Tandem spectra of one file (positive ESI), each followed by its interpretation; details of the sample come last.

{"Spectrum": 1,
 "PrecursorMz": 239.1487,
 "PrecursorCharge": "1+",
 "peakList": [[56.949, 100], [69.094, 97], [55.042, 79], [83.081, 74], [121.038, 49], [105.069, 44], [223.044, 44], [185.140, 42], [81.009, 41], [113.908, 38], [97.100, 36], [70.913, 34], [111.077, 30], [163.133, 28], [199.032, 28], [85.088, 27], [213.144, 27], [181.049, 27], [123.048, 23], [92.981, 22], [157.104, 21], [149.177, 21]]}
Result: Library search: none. No formula scored well. Eluted at 3234 s.

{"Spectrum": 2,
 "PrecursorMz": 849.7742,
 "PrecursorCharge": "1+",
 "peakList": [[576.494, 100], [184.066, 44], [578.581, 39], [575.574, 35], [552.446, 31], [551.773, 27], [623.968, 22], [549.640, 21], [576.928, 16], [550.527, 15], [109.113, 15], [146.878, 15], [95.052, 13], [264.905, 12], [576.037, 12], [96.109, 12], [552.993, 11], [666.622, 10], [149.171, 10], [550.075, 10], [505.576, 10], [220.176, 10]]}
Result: Ion formula probably C53H102NO6+. The selected precursor is its M+1 isotope peak. Eluted at 3238 s.

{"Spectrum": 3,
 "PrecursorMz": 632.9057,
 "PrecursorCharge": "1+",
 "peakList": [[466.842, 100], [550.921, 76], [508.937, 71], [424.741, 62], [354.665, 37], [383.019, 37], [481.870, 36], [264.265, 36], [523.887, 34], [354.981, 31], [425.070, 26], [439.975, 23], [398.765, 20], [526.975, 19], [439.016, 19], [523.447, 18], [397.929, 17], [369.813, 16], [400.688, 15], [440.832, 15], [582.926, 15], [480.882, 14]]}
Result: Likely inorganic or metal-containing ion. Eluted at 3239 s.

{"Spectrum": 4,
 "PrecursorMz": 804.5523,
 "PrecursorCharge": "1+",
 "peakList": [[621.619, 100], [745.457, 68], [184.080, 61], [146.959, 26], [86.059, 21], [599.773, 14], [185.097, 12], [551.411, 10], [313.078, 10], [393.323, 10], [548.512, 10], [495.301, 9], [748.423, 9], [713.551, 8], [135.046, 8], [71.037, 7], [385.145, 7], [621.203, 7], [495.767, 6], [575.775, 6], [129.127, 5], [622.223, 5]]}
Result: Ion formula probably C44H80NNaO8P+. Another ion of the same compound would help confirm this. Eluted at 3239 s.

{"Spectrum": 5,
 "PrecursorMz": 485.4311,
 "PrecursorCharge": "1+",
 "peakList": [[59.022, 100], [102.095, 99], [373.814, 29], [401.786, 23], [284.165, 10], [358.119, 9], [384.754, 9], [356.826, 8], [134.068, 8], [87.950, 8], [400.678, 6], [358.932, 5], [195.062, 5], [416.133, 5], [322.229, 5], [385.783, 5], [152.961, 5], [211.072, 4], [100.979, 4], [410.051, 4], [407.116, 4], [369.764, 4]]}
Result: Ion formula probably C28H57N2O4+. Another ion of the same compound would help confirm this. Much of the strong signal is not assigned to this ion. Eluted at 3242 s.

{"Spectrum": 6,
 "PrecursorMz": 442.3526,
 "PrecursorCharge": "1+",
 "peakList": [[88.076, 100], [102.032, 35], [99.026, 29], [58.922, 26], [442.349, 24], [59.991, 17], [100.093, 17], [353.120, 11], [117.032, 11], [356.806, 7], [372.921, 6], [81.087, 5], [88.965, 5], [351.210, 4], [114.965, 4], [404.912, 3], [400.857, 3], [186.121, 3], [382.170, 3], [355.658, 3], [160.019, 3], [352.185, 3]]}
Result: Ion formula probably C25H48NO5+. Eluted at 3242 s.

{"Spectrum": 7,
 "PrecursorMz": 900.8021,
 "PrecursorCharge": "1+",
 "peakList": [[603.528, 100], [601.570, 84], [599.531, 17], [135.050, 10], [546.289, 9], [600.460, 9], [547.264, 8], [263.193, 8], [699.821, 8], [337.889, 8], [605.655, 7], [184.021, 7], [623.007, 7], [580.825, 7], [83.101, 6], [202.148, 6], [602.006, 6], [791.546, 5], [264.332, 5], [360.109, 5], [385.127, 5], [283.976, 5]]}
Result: Ion formula C57H106NO6+; adduct and structure open. Eluted at 3242 s.

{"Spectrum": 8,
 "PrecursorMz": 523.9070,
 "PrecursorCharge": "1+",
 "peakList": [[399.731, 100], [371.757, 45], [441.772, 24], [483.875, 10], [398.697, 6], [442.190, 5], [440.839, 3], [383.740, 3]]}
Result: Likely inorganic or metal-containing ion. Eluted at 3242 s.

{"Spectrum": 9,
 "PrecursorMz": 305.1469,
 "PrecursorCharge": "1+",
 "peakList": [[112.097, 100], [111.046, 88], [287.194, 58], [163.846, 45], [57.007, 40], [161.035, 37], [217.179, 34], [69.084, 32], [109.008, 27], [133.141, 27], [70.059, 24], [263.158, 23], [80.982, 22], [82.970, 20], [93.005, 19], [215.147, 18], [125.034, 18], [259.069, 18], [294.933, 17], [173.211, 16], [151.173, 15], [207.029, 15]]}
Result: Ion formula probably C14H22N2NaO4+. Another ion of the same compound would help confirm this. Much of the strong signal is not assigned to this ion. Eluted at 3243 s.

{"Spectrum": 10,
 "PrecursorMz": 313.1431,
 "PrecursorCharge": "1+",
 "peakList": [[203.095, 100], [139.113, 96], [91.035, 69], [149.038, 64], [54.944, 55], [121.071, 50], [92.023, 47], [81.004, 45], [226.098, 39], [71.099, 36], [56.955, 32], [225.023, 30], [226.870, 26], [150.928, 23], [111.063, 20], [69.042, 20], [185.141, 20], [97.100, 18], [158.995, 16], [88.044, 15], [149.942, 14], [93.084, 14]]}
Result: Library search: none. No formula scored well. Eluted at 3245 s.

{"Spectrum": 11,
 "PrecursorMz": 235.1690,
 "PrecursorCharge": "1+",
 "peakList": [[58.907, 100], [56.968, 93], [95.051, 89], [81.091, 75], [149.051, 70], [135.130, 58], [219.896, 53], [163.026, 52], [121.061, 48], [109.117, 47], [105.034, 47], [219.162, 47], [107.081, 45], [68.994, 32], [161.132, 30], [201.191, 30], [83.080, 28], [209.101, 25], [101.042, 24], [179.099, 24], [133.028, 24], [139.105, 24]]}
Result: Ion formula probably C15H23O2+. Much of the strong signal is not assigned to this ion. Eluted at 3245 s.

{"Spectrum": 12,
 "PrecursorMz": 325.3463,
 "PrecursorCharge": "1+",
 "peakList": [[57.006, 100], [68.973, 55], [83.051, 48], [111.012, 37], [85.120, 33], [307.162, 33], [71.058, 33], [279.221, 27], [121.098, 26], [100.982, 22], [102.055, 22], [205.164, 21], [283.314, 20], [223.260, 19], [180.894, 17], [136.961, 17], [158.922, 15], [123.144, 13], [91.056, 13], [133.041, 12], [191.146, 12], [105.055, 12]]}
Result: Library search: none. No formula scored well. Eluted at 3245 s.

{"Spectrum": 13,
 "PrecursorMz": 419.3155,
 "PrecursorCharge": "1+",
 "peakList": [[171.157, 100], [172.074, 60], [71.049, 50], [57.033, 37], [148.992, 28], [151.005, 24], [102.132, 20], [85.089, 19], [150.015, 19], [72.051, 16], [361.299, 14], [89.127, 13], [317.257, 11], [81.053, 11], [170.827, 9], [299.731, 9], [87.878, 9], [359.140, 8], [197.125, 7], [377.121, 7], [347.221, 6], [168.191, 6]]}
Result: Ion formula probably C26H43O4+. Much of the strong signal is not assigned to this ion. Eluted at 3245 s.

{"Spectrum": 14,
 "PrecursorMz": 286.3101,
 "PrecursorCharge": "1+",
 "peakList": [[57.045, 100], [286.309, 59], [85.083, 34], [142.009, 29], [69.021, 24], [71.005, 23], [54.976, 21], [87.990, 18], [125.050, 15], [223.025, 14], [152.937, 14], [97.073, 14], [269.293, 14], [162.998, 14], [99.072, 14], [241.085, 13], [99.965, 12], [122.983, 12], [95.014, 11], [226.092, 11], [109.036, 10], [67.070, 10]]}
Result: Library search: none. No formula scored well. Eluted at 3247 s.

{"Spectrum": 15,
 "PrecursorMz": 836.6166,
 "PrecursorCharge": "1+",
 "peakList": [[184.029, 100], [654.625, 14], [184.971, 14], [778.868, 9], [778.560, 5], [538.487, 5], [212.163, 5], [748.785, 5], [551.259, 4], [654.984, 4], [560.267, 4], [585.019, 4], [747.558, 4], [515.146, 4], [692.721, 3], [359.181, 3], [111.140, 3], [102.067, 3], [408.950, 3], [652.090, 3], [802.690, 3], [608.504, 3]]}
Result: Ion formula probably C48H87NO8P+. Eluted at 3247 s.

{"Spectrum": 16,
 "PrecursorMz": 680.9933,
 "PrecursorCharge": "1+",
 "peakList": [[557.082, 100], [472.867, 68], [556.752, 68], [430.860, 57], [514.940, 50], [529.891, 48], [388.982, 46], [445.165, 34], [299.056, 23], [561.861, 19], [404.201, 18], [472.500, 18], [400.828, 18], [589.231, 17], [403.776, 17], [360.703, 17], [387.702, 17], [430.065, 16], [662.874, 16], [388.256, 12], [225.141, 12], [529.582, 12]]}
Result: Likely inorganic or metal-containing ion. Eluted at 3247 s.

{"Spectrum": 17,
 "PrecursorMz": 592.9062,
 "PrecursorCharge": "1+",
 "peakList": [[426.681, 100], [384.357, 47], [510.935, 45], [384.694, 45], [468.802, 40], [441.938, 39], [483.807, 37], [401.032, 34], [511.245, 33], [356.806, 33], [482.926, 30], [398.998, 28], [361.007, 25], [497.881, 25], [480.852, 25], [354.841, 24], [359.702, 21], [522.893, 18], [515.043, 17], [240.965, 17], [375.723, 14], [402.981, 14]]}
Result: Likely inorganic or metal-containing ion. Eluted at 3249 s.

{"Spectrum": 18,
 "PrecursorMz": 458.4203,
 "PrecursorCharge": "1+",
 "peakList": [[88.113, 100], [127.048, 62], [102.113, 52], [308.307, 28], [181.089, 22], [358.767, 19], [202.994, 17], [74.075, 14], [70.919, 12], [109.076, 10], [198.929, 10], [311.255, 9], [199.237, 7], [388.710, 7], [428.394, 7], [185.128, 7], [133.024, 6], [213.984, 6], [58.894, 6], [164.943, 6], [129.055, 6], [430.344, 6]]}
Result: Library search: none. No formula scored well. Eluted at 3250 s.

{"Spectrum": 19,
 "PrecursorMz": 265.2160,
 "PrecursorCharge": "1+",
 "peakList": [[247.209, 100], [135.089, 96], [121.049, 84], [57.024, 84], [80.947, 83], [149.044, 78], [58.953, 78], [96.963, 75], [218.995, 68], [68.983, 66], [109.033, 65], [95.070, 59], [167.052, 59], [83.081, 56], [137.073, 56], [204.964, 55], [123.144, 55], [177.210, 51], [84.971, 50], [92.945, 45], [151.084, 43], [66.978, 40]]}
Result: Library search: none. No formula scored well. Eluted at 3252 s.

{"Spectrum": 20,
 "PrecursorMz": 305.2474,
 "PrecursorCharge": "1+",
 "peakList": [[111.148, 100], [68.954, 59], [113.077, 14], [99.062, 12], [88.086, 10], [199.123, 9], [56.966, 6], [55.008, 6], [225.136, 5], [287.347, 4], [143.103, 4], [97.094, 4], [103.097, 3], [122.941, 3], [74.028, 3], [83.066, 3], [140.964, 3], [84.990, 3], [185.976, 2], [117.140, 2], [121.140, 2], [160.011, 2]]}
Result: Ion formula probably C20H33O2+. Much of the strong signal is not assigned to this ion. Eluted at 3252 s.

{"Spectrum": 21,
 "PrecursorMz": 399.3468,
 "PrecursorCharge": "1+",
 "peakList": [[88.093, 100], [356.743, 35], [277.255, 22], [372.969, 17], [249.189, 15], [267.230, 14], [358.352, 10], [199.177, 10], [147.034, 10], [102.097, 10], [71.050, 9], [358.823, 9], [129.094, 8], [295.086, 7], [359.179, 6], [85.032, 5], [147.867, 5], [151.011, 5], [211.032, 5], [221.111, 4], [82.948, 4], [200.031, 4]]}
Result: Ion formula probably C24H47O4+. Much of the strong signal is not assigned to this ion. Eluted at 3256 s.

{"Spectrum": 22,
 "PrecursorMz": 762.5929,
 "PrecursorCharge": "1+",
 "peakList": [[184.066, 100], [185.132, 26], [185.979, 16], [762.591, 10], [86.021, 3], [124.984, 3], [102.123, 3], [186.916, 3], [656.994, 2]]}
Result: Ion formula probably C42H83NO8P+. The selected precursor is its M+2 isotope peak. Eluted at 3259 s.

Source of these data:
Sample origin: Homo sapiens
MS platform: Orbitrap Eclipse
This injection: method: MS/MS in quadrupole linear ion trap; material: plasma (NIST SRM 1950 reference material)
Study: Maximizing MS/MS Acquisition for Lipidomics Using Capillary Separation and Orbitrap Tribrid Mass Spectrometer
